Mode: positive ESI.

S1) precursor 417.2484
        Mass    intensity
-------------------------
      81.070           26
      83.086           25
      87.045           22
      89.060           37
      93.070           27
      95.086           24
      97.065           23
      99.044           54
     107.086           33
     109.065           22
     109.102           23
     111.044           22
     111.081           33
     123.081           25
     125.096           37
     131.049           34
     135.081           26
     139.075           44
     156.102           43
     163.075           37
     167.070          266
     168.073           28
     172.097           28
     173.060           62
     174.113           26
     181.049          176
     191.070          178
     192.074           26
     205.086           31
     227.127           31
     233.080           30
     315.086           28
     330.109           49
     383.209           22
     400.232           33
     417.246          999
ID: By mass alone: 174.113 C8H16NO3+, 156.102 C8H14NO2+, 135.081 C9H11O+, 125.096 C8H13O+, 123.081 C8H11O+, 111.081 C7H11O+, 111.044 C6H7O2+, 109.102 C8H13+, 109.065 C7H9O+, 107.086 C8H11+, 99.044 C5H7O2+, 97.065 C6H9O+, 95.086 C7H11+, 93.070 C7H9+, 89.060 C4H9O2+, 87.045 C4H7O2+, 83.086 C6H11+, 81.070 C6H9+. No formula scored well. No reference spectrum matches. Retention 209 s.

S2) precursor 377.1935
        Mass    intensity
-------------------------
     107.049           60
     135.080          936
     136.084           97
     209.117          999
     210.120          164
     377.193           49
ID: [M+H]+ of C21H28O6; best candidate, uncertain: Bisphenol A bis(2,3-dihydroxypropyl) ether, CC(C)(c1ccc(OCC(O)CO)cc1)c1ccc(OCC(O)CO)cc1. Likely class: Benzene and substituted derivatives. Estimated probability 0.53. Retention 207 s.
Chance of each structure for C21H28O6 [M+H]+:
- Bisphenol A bis(2,3-dihydroxypropyl) ether, CC(C)(c1ccc(OCC(O)CO)cc1)c1ccc(OCC(O)CO)cc1 0.53
- CC(C)(c1ccccc1OCC(O)CO)c1ccccc1OCC(O)CO 0.04
- something else 0.43
Peaks:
- 107.049 C7H7O+
- 135.080 C9H11O+
- 209.117 C12H17O3+ loss of C9H12O3
- 377.193 C21H29O6+ precursor

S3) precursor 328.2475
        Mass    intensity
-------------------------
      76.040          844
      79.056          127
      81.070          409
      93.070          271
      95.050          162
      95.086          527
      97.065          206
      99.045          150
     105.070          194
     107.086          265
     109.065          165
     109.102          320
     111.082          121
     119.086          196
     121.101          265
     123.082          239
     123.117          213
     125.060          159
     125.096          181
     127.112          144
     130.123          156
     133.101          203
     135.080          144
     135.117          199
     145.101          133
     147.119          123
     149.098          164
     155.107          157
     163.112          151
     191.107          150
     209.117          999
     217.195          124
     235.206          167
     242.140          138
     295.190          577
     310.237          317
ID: Tentative composition C18H34NO4+. Likely class: Carboxylic acids and derivatives. Estimated probability 0.80. Retention 209 s.
Peaks:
- 76.040 C2H6NO2+
- 81.070 C6H9+
- 93.070 C7H9+
- 95.050 C6H7O+
- 95.086 C7H11+
- 97.065 C6H9O+
- 99.045 C5H7O2+
- 105.070 C8H9+
- 107.086 C8H11+
- 109.065 C7H9O+
- 109.102 C8H13+
- 119.086 C9H11+
- 121.101 C9H13+
- 123.117 C9H15+
- 125.060 C7H9O2+
- 125.096 C8H13O+
- 127.112 C8H15O+
- 130.123 C7H16NO+ loss of C11H18O3
- 135.080 C9H11O+ loss of C9H23NO3
- 135.117 C10H15+ loss of C8H19NO4
- 145.101 C11H13+ loss of C7H21NO4
- 155.107 C9H15O2+ loss of C9H19NO2
- 163.112 C11H15O+ loss of C7H19NO3
- 217.195 C16H25+ loss of C2H9NO4
- 235.206 C16H27O+ loss of C2H7NO3
- 310.237 C18H32NO3+ loss of H2O

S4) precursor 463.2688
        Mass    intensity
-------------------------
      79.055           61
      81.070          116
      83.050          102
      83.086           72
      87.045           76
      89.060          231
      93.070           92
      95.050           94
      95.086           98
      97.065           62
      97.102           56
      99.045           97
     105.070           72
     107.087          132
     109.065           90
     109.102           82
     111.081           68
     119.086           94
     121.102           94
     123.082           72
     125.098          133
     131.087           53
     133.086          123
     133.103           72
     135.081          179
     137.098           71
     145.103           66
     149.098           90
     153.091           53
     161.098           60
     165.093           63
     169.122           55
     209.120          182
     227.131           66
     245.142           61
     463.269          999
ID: Tentative composition C26H39O7+. May be an in-source fragment. Estimated probability 0.88. Retention 217 s.
Peaks:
- 79.055 C6H7+
- 81.070 C6H9+
- 83.050 C5H7O+
- 83.086 C6H11+
- 93.070 C7H9+
- 95.050 C6H7O+
- 95.086 C7H11+
- 97.065 C6H9O+
- 97.102 C7H13+
- 99.045 C5H7O2+
- 105.070 C8H9+
- 109.065 C7H9O+
- 109.102 C8H13+
- 111.081 C7H11O+
- 119.086 C9H11+
- 121.102 C9H13+
- 135.081 C9H11O+
- 153.091 C9H13O2+
- 169.122 C10H17O2+
- 463.269 C26H39O7+ precursor

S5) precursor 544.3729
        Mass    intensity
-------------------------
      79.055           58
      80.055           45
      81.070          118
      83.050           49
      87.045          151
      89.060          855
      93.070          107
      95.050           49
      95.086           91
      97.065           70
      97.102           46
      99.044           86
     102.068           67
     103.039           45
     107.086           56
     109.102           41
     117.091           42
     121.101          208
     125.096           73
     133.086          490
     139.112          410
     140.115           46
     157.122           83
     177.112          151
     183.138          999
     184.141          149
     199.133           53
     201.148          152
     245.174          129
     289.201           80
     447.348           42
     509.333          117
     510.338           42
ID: By mass alone: 157.122 C9H17O2+, 139.112 C9H15O+, 125.096 C8H13O+, 121.101 C9H13+, 107.086 C8H11+, 99.044 C5H7O2+, 97.065 C6H9O+, 95.086 C7H11+, 93.070 C7H9+, 89.060 C4H9O2+, 87.045 C4H7O2+, 81.070 C6H9+, 79.055 C6H7+. Possible markers: 89.060 (polyethylene glycol unit). Formula candidates: C27H56NNaO6P+, score 0.11. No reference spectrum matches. Retention 216 s.

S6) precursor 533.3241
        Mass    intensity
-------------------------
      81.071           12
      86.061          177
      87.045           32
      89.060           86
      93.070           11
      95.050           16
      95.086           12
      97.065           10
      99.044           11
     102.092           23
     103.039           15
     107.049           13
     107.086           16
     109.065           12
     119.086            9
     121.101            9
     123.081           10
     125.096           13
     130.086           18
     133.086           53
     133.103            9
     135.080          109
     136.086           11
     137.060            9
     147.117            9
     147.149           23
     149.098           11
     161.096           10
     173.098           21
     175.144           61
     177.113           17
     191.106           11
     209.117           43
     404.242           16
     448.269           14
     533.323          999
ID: By mass alone: 147.149 C7H19N2O+, 147.117 C11H15+, 135.080 C9H11O+, 130.086 C6H12NO2+, 125.096 C8H13O+, 123.081 C8H11O+, 121.101 C9H13+, 109.065 C7H9O+, 107.086 C8H11+, 107.049 C7H7O+, 103.039 C4H7O3+, 102.092 C5H12NO+, 99.044 C5H7O2+, 97.065 C6H9O+, 95.086 C7H11+, 95.050 C6H7O+, 93.070 C7H9+, 89.060 C4H9O2+, 87.045 C4H7O2+, 86.061 C4H8NO+, 81.071 C6H9+. Possible markers: 89.060 (polyethylene glycol unit). No formula scored well. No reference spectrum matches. Retention 192 s.

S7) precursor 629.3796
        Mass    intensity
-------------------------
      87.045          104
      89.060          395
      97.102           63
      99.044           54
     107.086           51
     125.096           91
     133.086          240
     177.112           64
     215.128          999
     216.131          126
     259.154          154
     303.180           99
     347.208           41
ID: By mass alone: 125.096 C8H13O+, 107.086 C8H11+, 99.044 C5H7O2+, 97.102 C7H13+, 89.060 C4H9O2+, 87.045 C4H7O2+. Possible markers: 89.060 (polyethylene glycol unit). No formula scored well. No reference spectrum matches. Retention 212 s.

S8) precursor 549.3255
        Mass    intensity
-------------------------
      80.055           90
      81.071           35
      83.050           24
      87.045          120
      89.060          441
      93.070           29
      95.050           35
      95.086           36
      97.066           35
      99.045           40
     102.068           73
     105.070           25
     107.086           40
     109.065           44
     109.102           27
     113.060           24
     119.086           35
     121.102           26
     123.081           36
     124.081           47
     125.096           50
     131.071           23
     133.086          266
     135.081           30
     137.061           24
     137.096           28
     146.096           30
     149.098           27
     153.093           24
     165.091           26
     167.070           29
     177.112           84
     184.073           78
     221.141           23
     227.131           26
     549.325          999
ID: Ion C25H50NaO11+, likely [M+Na]+ of C25H50O11; structure open. Another ion of the same compound would help confirm this. Estimated probability 0.76. Retention 217 s.
Peaks:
- 83.050 C5H7O+
- 87.045 C4H7O2+
- 89.060 C4H9O2+
- 93.070 C7H9+
- 95.050 C6H7O+
- 95.086 C7H11+
- 99.045 C5H7O2+
- 105.070 C8H9+
- 107.086 C8H11+
- 109.065 C7H9O+
- 109.102 C8H13+
- 113.060 C6H9O2+
- 119.086 C9H11+
- 121.102 C9H13+
- 123.081 C8H11O+
- 125.096 C8H13O+
- 131.071 C6H11O3+
- 135.081 C9H11O+
- 137.096 C9H13O+
- 165.091 C10H13O2+
- 167.070 C9H11O3+
- 177.112 C8H17O4+
- 184.073 C9H12O4+•
- 549.325 C25H50NaO11+ precursor

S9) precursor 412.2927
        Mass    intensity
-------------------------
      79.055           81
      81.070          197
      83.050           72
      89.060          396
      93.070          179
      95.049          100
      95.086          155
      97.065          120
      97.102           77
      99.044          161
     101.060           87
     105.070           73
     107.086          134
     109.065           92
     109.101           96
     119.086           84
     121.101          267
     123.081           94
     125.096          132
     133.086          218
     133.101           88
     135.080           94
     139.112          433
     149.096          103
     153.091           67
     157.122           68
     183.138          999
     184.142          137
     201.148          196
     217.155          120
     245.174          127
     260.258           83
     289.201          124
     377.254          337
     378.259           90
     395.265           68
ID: Ion C19H42NO8+, likely [M+NH4]+ of C19H38O8; structure open. Estimated probability 0.77. Retention 209 s.
Peaks:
- 79.055 C6H7+
- 81.070 C6H9+
- 83.050 C5H7O+
- 89.060 C4H9O2+
- 93.070 C7H9+
- 95.049 C6H7O+
- 95.086 C7H11+
- 97.065 C6H9O+
- 97.102 C7H13+
- 99.044 C5H7O2+
- 101.060 C5H9O2+
- 105.070 C8H9+
- 107.086 C8H11+
- 109.065 C7H9O+
- 109.101 C8H13+
- 119.086 C9H11+
- 121.101 C9H13+
- 123.081 C8H11O+
- 125.096 C8H13O+
- 135.080 C9H11O+
- 139.112 C9H15O+
- 149.096 C10H13O+
- 153.091 C9H13O2+
- 157.122 C9H17O2+
- 183.138 C11H19O2+
- 201.148 C11H21O3+
- 260.258 C15H34NO2+ loss of C4H8O6
- 377.254 C19H37O7+ loss of H2O + NH3
- 395.265 C19H39O8+ loss of NH3

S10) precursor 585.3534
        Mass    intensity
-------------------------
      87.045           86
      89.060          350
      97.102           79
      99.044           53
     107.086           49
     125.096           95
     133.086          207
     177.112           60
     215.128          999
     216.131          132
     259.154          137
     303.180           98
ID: By mass alone: 125.096 C8H13O+, 99.044 C5H7O2+, 97.102 C7H13+, 89.060 C4H9O2+, 87.045 C4H7O2+. Possible markers: 89.060 (polyethylene glycol unit). Formula candidates: C33H49N2O7+, score 0.45. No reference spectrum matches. Retention 209 s.

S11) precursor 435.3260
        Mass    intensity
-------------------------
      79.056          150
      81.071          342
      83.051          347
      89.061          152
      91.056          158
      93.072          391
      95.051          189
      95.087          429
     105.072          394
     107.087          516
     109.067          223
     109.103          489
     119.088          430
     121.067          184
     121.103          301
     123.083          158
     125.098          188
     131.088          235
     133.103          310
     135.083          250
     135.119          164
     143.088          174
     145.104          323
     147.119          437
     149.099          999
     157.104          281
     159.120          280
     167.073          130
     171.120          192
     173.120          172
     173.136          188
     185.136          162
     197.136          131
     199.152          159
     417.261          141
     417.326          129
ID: Ion formula C30H43O2+; adduct and structure open. Another ion of the same compound would help confirm this. Much of the strong signal is not assigned to this ion. Retention 216 s.

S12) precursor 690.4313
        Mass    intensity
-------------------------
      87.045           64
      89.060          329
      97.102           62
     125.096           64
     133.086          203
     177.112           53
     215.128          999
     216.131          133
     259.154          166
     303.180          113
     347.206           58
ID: By mass alone: 125.096 C8H13O+, 97.102 C7H13+, 89.060 C4H9O2+, 87.045 C4H7O2+. Possible markers: 89.060 (polyethylene glycol unit). Formula candidates: C37H60N3O9+, score 0.08. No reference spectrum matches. Retention 214 s.

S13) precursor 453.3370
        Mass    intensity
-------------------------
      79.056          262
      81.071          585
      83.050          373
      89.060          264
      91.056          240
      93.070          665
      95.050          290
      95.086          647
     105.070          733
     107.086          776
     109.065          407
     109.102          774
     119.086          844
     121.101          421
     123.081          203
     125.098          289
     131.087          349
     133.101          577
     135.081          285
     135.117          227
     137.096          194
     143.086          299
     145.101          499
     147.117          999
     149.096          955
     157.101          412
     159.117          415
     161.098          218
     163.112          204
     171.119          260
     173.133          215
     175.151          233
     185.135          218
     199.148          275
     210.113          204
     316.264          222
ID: Ion C30H45O3+, likely [M+H]+ of C30H44O3; structure open. Likely class: Prenol lipids. Estimated probability 0.84. Retention 218 s.
Peaks:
- 81.071 C6H9+
- 83.050 C5H7O+
- 93.070 C7H9+
- 95.050 C6H7O+
- 95.086 C7H11+
- 105.070 C8H9+
- 107.086 C8H11+
- 109.065 C7H9O+
- 109.102 C8H13+
- 119.086 C9H11+
- 121.101 C9H13+
- 123.081 C8H11O+
- 135.081 C9H11O+
- 135.117 C10H15+
- 137.096 C9H13O+
- 143.086 C11H11+
- 145.101 C11H13+
- 147.117 C11H15+
- 149.096 C10H13O+
- 157.101 C12H13+
- 159.117 C12H15+
- 163.112 C11H15O+
- 173.133 C13H17+
- 199.148 C15H19+

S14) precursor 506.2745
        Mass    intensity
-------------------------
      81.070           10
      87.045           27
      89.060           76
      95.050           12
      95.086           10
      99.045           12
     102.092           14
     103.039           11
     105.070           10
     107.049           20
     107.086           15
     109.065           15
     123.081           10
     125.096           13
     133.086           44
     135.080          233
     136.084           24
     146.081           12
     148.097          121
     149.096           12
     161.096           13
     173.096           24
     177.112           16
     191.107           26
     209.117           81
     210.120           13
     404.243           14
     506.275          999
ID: Tentative composition C27H40NO8+. Estimated probability 0.65. Retention 191 s.
Peaks:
- 81.070 C6H9+
- 87.045 C4H7O2+
- 95.050 C6H7O+
- 95.086 C7H11+
- 99.045 C5H7O2+
- 102.092 C5H12NO+
- 103.039 C4H7O3+
- 105.070 C8H9+
- 107.049 C7H7O+
- 107.086 C8H11+
- 109.065 C7H9O+
- 123.081 C8H11O+
- 125.096 C8H13O+
- 135.080 C9H11O+
- 146.081 C6H12NO3+
- 148.097 C6H14NO3+
- 149.096 C10H13O+
- 161.096 C11H13O+
- 173.096 C12H13O+
- 191.107 C12H15O2+
- 209.117 C12H17O3+
- 404.243 C23H34NO5+ loss of C4H6O3
- 506.275 C27H40NO8+ precursor

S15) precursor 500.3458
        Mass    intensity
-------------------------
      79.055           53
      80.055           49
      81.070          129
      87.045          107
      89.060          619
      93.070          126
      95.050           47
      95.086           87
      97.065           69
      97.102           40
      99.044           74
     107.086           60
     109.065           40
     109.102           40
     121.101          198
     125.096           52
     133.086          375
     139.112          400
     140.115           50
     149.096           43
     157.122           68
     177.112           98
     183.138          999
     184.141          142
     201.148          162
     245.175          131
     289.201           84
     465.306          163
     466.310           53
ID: By mass alone: 157.122 C9H17O2+, 139.112 C9H15O+, 125.096 C8H13O+, 121.101 C9H13+, 107.086 C8H11+, 99.044 C5H7O2+, 97.065 C6H9O+, 95.086 C7H11+, 93.070 C7H9+, 89.060 C4H9O2+, 87.045 C4H7O2+, 81.070 C6H9+, 79.055 C6H7+. Possible markers: 89.060 (polyethylene glycol unit). No formula scored well. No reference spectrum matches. Retention 214 s.

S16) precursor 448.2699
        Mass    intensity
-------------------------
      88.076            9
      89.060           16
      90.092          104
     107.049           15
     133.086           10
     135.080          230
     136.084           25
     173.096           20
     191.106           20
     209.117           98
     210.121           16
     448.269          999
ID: Tentative composition C25H38NO6+. Likely class: Benzene and substituted derivatives. Estimated probability 0.85. Retention 186 s.
Chance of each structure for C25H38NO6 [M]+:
- CC(C)(c1ccc(OCC(O)CO)cc1)c1ccc(OCC(O)C[N+](C)(C)CCO)cc1 (in silico) 0.17
- something else 0.83
Peaks:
- 88.076 C4H10NO+
- 90.092 C4H12NO+
- 107.049 C7H7O+
- 135.080 C9H11O+
- 173.096 C12H13O+
- 191.106 C12H15O2+
- 209.117 C12H17O3+
- 448.269 C25H38NO6+ precursor

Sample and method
Listed for the study as a whole: Homo sapiens, environmental samples
Mass spectrometer: Orbitrap (Q-Exactive)
Study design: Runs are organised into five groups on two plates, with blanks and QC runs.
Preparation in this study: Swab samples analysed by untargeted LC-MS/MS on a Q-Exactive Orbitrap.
Sample: material: swab
MassIVE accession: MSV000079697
